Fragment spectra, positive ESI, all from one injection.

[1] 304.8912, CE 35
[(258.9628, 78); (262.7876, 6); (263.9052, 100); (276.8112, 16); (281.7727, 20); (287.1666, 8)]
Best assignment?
Reads as inorganic or metal-containing ion. Elutes at 360 s.

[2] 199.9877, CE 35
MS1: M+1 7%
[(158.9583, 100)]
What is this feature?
Reads as inorganic or metal-containing ion. Elutes at 337 s.

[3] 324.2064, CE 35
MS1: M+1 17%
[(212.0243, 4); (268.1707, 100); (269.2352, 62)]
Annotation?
Best ion formula, uncertain: C20H26N3O+. This scan alone may not settle the call. Elutes at 380 s.
Fragment ions: 268.1707 = C18H22NO+ (loss of C2H4N2)

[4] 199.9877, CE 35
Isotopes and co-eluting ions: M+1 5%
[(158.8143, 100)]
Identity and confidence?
Reads as inorganic or metal-containing ion. This scan alone may not settle the call. Elutes at 396 s.

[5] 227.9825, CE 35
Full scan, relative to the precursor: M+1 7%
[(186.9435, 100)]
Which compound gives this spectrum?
Reads as inorganic or metal-containing ion. Elutes at 376 s.

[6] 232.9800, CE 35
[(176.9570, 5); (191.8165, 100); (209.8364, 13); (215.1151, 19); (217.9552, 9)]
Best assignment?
Reads as inorganic or metal-containing ion. This scan alone may not settle the call. Elutes at 393 s.

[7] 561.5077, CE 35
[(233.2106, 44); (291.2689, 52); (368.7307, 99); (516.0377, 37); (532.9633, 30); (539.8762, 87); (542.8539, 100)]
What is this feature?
Reads as inorganic or metal-containing ion. The spectrum may be mixed. Elutes at 331 s.

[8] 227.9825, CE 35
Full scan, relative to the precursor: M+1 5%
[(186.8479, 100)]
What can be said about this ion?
Reads as inorganic or metal-containing ion. Elutes at 321 s.

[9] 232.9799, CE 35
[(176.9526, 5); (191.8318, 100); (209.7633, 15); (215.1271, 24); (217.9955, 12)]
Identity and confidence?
Reads as inorganic or metal-containing ion. Elutes at 400 s.

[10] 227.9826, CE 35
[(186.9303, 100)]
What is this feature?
Reads as inorganic or metal-containing ion. This scan alone may not settle the call. Elutes at 318 s.

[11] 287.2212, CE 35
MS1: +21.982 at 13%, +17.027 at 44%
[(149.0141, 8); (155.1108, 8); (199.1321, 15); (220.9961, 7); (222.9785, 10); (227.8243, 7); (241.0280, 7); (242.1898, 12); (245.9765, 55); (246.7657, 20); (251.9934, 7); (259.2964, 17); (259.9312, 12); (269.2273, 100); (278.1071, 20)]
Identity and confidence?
Best ion formula, uncertain: C16H31O4+. Some main peaks are unassigned, so the spectrum may be mixed. Elutes at 399 s.

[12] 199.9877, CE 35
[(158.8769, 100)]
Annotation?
Reads as inorganic or metal-containing ion. Elutes at 309 s.

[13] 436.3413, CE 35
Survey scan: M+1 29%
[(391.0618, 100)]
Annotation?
Best ion formula, uncertain: C26H46NO4+. Some main peaks are unassigned, so the spectrum may be mixed. Elutes at 402 s.

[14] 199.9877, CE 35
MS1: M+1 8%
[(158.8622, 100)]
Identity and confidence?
Reads as inorganic or metal-containing ion. Elutes at 367 s.

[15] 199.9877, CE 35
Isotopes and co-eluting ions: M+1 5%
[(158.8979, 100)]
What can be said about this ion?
Reads as inorganic or metal-containing ion. Elutes at 341 s.

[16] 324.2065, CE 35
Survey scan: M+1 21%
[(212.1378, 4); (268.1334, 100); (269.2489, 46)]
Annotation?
Best ion formula, uncertain: C20H26N3O+. This scan alone may not settle the call. Some main peaks are unassigned, so the spectrum may be mixed. Elutes at 382 s.

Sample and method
Listed for the study as a whole: Petroselinum crispum, blank sample
Instrument: LTQ-FT (Thermo Fisher Scientific)
Sample metadata: organism: Petroselinum crispum; tissue: shoot; treatment: cultivation shelf grown; cultivar: Paramount
Title: LC-MS analysis of parsley
Repository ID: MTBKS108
